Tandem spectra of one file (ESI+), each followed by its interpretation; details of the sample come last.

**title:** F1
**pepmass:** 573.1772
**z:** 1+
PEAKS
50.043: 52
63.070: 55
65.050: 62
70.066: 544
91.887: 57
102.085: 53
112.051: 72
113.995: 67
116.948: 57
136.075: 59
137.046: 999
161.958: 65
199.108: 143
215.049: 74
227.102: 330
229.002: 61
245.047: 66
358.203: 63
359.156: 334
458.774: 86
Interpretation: Fragments with one fitting formula: 137.046 C5H5N4O+, 112.051 C4H6N3O+. RT = 23 s

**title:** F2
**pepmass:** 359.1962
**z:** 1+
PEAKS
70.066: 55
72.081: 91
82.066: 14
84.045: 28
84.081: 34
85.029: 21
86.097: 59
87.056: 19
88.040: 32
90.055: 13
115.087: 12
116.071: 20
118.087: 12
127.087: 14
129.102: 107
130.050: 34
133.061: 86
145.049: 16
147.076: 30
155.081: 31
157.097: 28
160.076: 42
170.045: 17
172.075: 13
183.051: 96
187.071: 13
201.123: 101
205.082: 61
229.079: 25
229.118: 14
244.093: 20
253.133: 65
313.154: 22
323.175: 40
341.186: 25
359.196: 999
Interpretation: Mass differences fit H2O to 341.186, 2 H2O to 323.175. Assigned ions: 201.123 C9H17N2O3+, 129.102 C6H13N2O+. C20H27N2O4+; most likely C20H26N2O4 as [M+H]+. No structure assigned. (p = 0.85). RT = 25 s.
Possible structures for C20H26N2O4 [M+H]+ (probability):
  Itopride, COc1ccc(C(=O)NCc2ccc(OCCN(C)C)cc2)cc1OC: 0.10
  none of these: 0.90

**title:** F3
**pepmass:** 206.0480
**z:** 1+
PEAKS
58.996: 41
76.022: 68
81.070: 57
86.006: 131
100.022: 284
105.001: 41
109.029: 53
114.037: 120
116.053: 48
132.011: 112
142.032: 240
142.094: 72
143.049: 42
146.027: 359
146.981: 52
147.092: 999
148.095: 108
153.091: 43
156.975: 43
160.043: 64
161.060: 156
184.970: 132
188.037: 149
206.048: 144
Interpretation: Mass differences fit H2O to 188.037, C2H4O2 to 146.027, CH2O2 + H2O to 142.032. Assigned ions: 188.037 C7H10NO3S+, 146.027 C5H8NO2S+, 142.032 C6H8NOS+, 100.022 C4H6NS+. C7H12NO4S+; most likely C7H11NO4S as [M+H]+. No structure assigned. RT = 50 s

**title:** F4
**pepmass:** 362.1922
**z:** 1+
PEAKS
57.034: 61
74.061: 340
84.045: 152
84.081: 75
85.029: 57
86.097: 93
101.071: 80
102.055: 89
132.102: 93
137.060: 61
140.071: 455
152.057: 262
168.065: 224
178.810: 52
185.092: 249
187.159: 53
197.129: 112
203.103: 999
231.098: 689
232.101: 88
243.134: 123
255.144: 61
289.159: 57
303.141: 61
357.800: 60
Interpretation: Fragments: 231.098 C9H15N2O5+, 203.103 C8H15N2O4+. [M+H]+ of C15H27N3O7; a weak lead is Thr-Glu-Ile, CCC(C)C(NC(=O)C(CCC(=O)O)NC(=O)C(N)C(C)O)C(=O)O or something close to it. Class: Polypeptides. (p = 0.51). RT = 74 s.
Possible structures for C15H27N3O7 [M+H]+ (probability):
  Thr-Glu-Leu, CC(C)CC(NC(=O)C(CCC(=O)O)NC(=O)C(N)C(C)O)C(=O)O: 0.25
  Thr-Glu-Ile, CCC(C)C(NC(=O)C(CCC(=O)O)NC(=O)C(N)C(C)O)C(=O)O: 0.09
  none of these: 0.66

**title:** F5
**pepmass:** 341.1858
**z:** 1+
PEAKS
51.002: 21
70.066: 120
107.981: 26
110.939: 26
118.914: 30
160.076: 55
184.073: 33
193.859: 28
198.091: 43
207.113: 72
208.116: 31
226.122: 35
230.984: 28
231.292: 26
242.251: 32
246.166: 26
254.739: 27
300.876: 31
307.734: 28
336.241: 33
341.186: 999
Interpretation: Best ion formula, uncertain: C20H25N2O3+. This ion alone may not settle the call. RT = 80 s

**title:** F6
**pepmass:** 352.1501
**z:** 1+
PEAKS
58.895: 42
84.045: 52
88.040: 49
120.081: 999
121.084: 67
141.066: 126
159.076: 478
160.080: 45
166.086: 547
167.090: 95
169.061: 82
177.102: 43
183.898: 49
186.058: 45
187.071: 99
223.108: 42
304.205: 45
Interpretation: [M+H]+ of C16H21N3O6; probably Glu-Gly-Phe, NC(CCC(=O)O)C(=O)NCC(=O)NC(Cc1ccccc1)C(=O)O or a near isomer. Class: Polypeptides. (p = 0.73). RT = 103 s.
Possible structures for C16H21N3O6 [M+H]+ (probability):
  Glu-Gly-Phe, NC(CCC(=O)O)C(=O)NCC(=O)NC(Cc1ccccc1)C(=O)O: 0.73
  none of these: 0.27

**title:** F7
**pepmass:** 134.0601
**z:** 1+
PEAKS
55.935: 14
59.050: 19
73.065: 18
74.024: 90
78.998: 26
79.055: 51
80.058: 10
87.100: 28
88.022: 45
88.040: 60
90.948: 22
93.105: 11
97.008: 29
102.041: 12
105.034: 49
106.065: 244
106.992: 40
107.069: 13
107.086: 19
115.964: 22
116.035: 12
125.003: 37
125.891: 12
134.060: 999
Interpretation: Mass differences fit CO to 106.065. Fragments: 106.065 C7H8N+, 105.034 C7H5O+, 79.055 C6H7+. C8H8NO+; most likely C8H7NO as [M+H]+. No structure assigned. RT = 104 s

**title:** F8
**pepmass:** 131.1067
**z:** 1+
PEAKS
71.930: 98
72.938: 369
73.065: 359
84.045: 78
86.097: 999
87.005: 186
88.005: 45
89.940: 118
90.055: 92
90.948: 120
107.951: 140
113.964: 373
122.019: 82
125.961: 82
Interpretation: Fragments with one fitting formula: 86.097 C5H12N+. Often a marker: 86.097 (leucine or isoleucine immonium); isomers are possible. RT = 107 s

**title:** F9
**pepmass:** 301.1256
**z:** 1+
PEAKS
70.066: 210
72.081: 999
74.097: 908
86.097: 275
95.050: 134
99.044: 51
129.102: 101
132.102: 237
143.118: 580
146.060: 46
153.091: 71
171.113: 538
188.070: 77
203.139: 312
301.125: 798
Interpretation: Fragments with one fitting formula: 171.113 C8H15N2O2+, 143.118 C7H15N2O+, 132.102 C6H14NO2+, 95.050 C6H7O+, 86.097 C5H12N+. Often a marker: 86.097 (leucine or isoleucine immonium); isomers are possible. RT = 135 s

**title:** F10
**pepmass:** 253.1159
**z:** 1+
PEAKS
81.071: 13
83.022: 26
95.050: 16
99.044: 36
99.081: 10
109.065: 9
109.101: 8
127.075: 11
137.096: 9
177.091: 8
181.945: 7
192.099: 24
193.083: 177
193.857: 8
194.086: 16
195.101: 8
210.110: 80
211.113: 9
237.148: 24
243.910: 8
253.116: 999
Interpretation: Mass differences fit HNCO to 210.110. Fragments with one fitting formula: 127.075 C7H11O2+, 109.065 C7H9O+, 99.081 C6H11O+, 99.044 C5H7O2+, 95.050 C6H7O+. RT = 136 s

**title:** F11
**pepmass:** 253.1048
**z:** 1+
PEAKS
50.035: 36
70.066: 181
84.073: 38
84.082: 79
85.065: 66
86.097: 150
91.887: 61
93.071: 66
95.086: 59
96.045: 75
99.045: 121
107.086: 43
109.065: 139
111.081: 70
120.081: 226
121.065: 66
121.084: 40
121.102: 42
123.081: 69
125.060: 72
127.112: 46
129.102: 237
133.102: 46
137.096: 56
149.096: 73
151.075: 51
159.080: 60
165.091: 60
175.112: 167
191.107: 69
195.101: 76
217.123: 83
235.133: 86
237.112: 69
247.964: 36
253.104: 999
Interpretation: Fragments with one fitting formula: 129.102 C6H13N2O+, 120.081 C8H10N+, 109.065 C7H9O+, 99.045 C5H7O2+, 96.045 C5H6NO+. Often a marker: 120.081 (phenylalanine immonium); isomers are possible. RT = 148 s

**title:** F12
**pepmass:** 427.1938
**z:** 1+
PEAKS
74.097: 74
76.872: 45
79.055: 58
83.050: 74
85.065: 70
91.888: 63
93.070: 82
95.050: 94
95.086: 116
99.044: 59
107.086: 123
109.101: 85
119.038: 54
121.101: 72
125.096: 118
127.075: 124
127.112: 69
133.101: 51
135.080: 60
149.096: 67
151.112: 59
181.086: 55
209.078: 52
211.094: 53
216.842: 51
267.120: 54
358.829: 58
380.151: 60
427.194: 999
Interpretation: Best ion formula, uncertain: C19H32NaO9+. RT = 218 s

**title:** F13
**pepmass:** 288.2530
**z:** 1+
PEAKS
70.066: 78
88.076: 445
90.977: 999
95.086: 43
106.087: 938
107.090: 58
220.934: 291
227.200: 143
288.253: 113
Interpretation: Fragment formulas: 227.200 C14H27O2+, 106.087 C4H12NO2+, 95.086 C7H11+, 88.076 C4H10NO+, 70.066 C4H8N+. [M+H]+ of C16H33NO3: Lauryl diethanolamide, CCCCCCCCCCCC(=O)N(CCO)CCO, or an isomer much like it. Class: Fatty Acyls. (p = 0.94). RT = 288 s.
Possible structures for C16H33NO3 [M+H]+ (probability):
  Lauryl diethanolamide, CCCCCCCCCCCC(=O)N(CCO)CCO: 0.94
  none of these: 0.06

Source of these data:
Organism: Homo sapiens
Acquired on: Q Exactive
Study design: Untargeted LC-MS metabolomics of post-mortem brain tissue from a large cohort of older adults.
Run details: material: brain tissue
Data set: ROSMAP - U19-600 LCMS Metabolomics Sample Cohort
